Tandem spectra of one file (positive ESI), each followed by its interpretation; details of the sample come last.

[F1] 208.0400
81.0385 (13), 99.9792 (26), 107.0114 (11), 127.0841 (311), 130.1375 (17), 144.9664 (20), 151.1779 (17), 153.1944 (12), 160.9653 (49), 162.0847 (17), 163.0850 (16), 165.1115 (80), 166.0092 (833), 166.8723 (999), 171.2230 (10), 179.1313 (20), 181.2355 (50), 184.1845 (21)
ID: Reads as inorganic or metal-containing ion. This scan alone may not settle the call. Confidence 0.75. Eluted at 23.9 min.

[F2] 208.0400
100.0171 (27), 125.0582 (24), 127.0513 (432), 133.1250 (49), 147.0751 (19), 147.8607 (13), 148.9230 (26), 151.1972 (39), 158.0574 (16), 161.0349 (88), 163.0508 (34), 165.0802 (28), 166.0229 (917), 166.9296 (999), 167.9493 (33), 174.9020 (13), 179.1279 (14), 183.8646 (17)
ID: Reads as inorganic or metal-containing ion. This scan alone may not settle the call. Confidence 0.78. Eluted at 24.0 min.

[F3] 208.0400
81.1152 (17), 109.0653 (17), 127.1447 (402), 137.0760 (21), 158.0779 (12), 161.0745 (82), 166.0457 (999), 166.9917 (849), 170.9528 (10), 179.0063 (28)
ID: Reads as inorganic or metal-containing ion. This scan alone may not settle the call. Confidence 0.78. Eluted at 23.9 min.

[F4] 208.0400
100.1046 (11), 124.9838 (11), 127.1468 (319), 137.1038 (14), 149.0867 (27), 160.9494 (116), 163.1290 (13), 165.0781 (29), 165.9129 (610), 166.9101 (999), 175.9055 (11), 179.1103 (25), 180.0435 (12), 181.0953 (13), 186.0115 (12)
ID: Reads as inorganic or metal-containing ion. Confidence 0.80. Eluted at 23.7 min.

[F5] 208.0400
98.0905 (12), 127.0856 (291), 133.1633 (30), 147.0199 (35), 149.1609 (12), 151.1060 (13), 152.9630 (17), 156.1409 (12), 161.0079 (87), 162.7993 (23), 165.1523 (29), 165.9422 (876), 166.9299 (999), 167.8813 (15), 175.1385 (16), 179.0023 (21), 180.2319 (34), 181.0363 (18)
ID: Reads as inorganic or metal-containing ion. Confidence 0.80. Eluted at 23.8 min.

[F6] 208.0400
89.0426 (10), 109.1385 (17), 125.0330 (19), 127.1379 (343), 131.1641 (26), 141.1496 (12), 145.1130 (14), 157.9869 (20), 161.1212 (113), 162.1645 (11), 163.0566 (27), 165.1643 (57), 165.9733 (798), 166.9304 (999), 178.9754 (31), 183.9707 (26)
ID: Reads as inorganic or metal-containing ion. This scan alone may not settle the call. Confidence 0.78. Eluted at 24.1 min.

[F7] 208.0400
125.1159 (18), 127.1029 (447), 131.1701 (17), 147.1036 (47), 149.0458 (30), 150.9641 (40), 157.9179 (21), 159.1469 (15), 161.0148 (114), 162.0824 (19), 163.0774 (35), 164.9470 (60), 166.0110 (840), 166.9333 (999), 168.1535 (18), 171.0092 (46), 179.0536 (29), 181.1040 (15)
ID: Reads as inorganic or metal-containing ion. This scan alone may not settle the call. Confidence 0.76. Eluted at 23.8 min.

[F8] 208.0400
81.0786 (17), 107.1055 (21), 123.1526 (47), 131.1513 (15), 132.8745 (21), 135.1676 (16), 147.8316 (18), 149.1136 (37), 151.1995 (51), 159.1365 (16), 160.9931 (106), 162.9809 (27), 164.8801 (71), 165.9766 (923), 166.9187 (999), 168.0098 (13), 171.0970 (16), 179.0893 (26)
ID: Reads as inorganic or metal-containing ion. This scan alone may not settle the call. Confidence 0.78. Eluted at 24.0 min.

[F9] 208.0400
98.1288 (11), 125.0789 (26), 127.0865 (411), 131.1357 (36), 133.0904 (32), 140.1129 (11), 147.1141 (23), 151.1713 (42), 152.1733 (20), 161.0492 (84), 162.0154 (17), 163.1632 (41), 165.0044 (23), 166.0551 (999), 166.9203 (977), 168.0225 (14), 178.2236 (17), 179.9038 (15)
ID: Reads as inorganic or metal-containing ion. This scan alone may not settle the call. Confidence 0.78. Eluted at 24.0 min.

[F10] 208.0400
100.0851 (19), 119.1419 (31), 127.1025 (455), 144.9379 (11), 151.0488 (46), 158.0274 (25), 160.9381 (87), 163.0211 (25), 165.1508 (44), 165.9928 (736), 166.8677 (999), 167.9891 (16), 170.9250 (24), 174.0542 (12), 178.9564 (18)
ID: Reads as inorganic or metal-containing ion. This scan alone may not settle the call. Confidence 0.65. Eluted at 24.2 min.

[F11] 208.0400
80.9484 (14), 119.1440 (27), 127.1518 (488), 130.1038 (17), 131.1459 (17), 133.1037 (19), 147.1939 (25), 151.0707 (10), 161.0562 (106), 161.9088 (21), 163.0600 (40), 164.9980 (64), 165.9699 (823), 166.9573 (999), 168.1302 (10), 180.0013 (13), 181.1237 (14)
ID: Reads as inorganic or metal-containing ion. This scan alone may not settle the call. Confidence 0.78. Eluted at 24.1 min.

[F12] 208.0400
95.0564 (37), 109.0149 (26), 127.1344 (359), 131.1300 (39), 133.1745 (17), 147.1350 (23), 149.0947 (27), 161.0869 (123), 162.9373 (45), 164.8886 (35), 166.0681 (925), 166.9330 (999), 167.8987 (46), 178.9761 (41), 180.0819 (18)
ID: Reads as inorganic or metal-containing ion. This scan alone may not settle the call. Confidence 0.76. Eluted at 23.8 min.

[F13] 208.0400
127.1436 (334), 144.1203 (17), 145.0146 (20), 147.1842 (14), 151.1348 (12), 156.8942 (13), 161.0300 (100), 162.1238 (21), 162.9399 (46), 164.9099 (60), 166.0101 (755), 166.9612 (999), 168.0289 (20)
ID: Reads as inorganic or metal-containing ion. This scan alone may not settle the call. Confidence 0.78. Eluted at 24.0 min.

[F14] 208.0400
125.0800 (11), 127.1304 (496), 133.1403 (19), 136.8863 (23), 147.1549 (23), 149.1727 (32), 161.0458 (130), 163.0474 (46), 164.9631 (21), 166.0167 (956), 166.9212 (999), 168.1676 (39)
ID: Reads as inorganic or metal-containing ion. This scan alone may not settle the call. Confidence 0.78. Eluted at 24.2 min.

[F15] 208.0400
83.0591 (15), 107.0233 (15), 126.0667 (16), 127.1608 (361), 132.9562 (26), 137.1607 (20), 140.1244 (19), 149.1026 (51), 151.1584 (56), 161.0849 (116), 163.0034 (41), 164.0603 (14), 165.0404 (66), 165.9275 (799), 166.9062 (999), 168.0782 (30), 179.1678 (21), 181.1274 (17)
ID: Reads as inorganic or metal-containing ion. This scan alone may not settle the call. Confidence 0.78. Eluted at 24.2 min.

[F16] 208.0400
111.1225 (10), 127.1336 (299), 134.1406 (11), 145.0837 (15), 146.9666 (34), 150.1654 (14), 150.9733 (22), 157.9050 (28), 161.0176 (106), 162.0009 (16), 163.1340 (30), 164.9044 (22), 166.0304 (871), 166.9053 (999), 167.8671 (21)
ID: Reads as inorganic or metal-containing ion. This scan alone may not settle the call. Confidence 0.78. Eluted at 23.9 min.

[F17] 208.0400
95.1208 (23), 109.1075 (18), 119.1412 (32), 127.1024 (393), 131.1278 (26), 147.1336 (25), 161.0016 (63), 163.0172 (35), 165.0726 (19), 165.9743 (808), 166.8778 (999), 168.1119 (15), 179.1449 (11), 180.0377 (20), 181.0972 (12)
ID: Reads as inorganic or metal-containing ion. Confidence 0.80. Eluted at 24.2 min.

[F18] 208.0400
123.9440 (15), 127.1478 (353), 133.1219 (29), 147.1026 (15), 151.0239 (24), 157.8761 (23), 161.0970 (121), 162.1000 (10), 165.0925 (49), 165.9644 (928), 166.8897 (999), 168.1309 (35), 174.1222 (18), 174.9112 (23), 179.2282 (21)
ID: Reads as inorganic or metal-containing ion. This scan alone may not settle the call. Confidence 0.75. Eluted at 23.9 min.

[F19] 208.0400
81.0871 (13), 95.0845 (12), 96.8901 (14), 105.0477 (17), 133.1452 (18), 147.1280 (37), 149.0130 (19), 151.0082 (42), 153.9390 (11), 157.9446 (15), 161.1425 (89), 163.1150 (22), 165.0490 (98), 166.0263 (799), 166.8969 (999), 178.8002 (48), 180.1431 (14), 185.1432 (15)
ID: Reads as inorganic or metal-containing ion. This scan alone may not settle the call. Confidence 0.78. Eluted at 24.2 min.

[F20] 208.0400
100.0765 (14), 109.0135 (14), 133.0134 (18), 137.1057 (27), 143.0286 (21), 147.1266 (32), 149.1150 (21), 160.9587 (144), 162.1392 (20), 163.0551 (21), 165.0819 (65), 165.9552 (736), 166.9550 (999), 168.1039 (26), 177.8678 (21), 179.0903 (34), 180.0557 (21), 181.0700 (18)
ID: Reads as inorganic or metal-containing ion. This scan alone may not settle the call. Confidence 0.78. Eluted at 23.8 min.

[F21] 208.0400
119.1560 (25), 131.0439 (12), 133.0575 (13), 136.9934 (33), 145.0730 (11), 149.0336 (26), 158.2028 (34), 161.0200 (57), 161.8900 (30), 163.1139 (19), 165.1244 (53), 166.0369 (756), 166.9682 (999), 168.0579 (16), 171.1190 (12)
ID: Reads as inorganic or metal-containing ion. This scan alone may not settle the call. Confidence 0.78. Eluted at 24.1 min.

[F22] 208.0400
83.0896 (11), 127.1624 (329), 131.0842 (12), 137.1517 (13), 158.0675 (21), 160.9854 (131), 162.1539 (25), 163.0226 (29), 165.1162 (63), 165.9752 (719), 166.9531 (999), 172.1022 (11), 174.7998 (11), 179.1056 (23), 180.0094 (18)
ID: Reads as inorganic or metal-containing ion. Confidence 0.80. Eluted at 23.9 min.

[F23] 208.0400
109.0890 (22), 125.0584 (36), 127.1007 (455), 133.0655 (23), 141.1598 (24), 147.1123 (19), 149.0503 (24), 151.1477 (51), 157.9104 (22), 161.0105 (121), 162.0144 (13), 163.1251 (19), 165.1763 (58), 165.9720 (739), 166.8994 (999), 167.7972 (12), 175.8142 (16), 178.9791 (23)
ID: Reads as inorganic or metal-containing ion. This scan alone may not settle the call. Confidence 0.78. Eluted at 24.1 min.

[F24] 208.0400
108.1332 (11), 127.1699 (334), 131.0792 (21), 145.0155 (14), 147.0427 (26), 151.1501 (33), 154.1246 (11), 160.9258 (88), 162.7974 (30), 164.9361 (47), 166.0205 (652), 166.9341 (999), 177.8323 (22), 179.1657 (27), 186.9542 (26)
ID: Reads as inorganic or metal-containing ion. This scan alone may not settle the call. Confidence 0.75. Eluted at 24.1 min.

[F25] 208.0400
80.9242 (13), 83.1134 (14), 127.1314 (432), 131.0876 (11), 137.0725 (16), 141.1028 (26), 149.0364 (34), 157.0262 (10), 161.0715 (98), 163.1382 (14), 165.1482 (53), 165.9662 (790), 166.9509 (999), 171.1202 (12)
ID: Reads as inorganic or metal-containing ion. This scan alone may not settle the call. Confidence 0.78. Eluted at 24.0 min.

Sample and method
Species: Thalassiosira pseudonana
Mass spectrometer: Thermo Scientific LTQ FT Ultra
Extract: 90:10 water:acetonitrile
Method: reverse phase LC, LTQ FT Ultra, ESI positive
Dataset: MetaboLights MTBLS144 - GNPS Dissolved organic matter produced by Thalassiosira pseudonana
